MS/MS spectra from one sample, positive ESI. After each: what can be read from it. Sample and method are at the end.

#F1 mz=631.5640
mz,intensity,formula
93.0700,166,C7H9+
95.0856,711,C7H11+
97.0649,28,
97.1012,390,C7H13+
107.0855,170,C8H11+
109.1012,437,C8H13+
111.1168,143,C8H15+
113.0964,25,
121.1012,345,C9H13+
123.1168,181,C9H15+
135.1167,337,C10H15+
137.1324,62,C10H17+
139.1113,21,
149.1323,135,C11H17+
151.1475,27,
153.1267,24,
163.1476,51,C12H19+
165.1638,22,
247.2412,24,
252.2681,141,
253.2714,64,
264.2685,999,
265.2718,556,
282.2791,236,
283.2821,97,
293.2833,25,
613.6094,22,
631.5591,68,C41H75O4+ (precursor)
Call: Tentative composition C41H75O4+. A better scan would help confirm this. RT = 3595 s

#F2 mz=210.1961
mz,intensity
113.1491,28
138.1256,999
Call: Composition C12H24N3+; not identified further. A better scan would help confirm this. Much of the strong signal is not assigned to this ion. RT = 3598 s

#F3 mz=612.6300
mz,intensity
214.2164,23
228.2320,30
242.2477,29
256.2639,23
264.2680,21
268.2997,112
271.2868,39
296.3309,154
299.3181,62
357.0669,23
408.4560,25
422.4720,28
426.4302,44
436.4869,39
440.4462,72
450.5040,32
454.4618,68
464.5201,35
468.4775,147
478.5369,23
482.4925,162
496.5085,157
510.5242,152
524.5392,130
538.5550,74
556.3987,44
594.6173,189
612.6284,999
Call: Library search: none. Tentative formulas, best first: C39H82NO3+ (score 0.87, explains 96%). If right, neutral C39H81NO3, [M+H]+. Assuming C39H82NO3+: assigned ions: 594.6173 C39H80NO2+, 538.5550 C35H72NO2+, 524.5392 C34H70NO2+, 510.5242 C33H68NO2+, 496.5085 C32H66NO2+, 482.4925 C31H64NO2+, 478.5369 C33H68N+, 468.4775 C30H62NO2+, 464.5201 C32H66N+, 454.4618 C29H60NO2+, 450.5040 C31H64N+, 440.4462 C28H58NO2+, 436.4869 C30H62N+, 426.4302 C27H56NO2+, 422.4720 C29H60N+, 408.4560 C28H58N+, 296.3309 C20H42N+, 268.2997 C18H38N+, 264.2680 C18H34N+, 256.2639 C16H34NO+, 242.2477 C15H32NO+, 228.2320 C14H30NO+, 214.2164 C13H28NO+. RT = 3606 s

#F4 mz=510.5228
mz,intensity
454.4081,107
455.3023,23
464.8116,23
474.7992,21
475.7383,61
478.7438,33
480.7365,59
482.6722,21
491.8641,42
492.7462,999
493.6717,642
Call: Composition C33H68NO2+; not identified further. A better scan would help confirm this. Much of the strong signal is not assigned to this ion. RT = 3607 s

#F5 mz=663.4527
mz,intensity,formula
439.2032,116,C26H32O4P+
495.2652,999,C30H40O4P+
551.3282,815,C34H48O4P+
607.3906,238,C38H56O4P+
Call: [M+H]+ of C42H63O4P, probably Tris(2,4-di-tert-butylphenyl)phosphate, CC(C)(C)c1ccc(OP(=O)(Oc2ccc(C(C)(C)C)cc2C(C)(C)C)Oc2ccc(C(C)(C)C)cc2C(C)(C)C)c(C(C)(C)C)c1. Class: Organic phosphoric acids and derivatives. RT = 3610 s.
Ranked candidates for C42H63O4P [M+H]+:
  Tris(2,4-di-tert-butylphenyl)phosphate, CC(C)(C)c1ccc(OP(=O)(Oc2ccc(C(C)(C)C)cc2C(C)(C)C)Oc2ccc(C(C)(C)C)cc2C(C)(C)C)c(C(C)(C)C)c1 80%
  tris(3,5-ditert-butylphenyl) phosphate, CC(C)(C)c1cc(OP(=O)(Oc2cc(C(C)(C)C)cc(C(C)(C)C)c2)Oc2cc(C(C)(C)C)cc(C(C)(C)C)c2)cc(C(C)(C)C)c1 4%
  none of these 16%

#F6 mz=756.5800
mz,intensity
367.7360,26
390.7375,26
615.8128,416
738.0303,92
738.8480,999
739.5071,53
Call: Tentative composition C43H81NO7P+. The selected precursor is its M+2 isotope peak. RT = 3611 s

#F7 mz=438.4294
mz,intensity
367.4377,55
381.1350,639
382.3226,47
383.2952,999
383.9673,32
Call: Composition C28H56NO2+; not identified further. A better scan would help confirm this. Much of the strong signal is not assigned to this ion. RT = 3611 s

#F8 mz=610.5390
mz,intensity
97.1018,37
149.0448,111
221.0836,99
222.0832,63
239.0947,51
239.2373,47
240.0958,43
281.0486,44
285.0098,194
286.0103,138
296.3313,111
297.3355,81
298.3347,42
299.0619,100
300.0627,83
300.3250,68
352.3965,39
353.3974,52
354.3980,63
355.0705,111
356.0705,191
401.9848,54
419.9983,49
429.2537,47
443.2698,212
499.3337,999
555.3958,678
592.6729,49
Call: Reads as siloxane background ion. A better scan would help confirm this. RT = 3612 s

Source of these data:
Organism: Homo sapiens
Instrument: LTQ Orbitrap Velos
Study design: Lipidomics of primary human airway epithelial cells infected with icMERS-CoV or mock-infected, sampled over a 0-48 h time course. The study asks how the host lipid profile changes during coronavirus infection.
Treatment: icMERS-CoV infection
Method: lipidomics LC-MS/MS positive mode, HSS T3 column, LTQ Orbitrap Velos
Material: primary human airway epithelial cells
Time: 36 h
Study: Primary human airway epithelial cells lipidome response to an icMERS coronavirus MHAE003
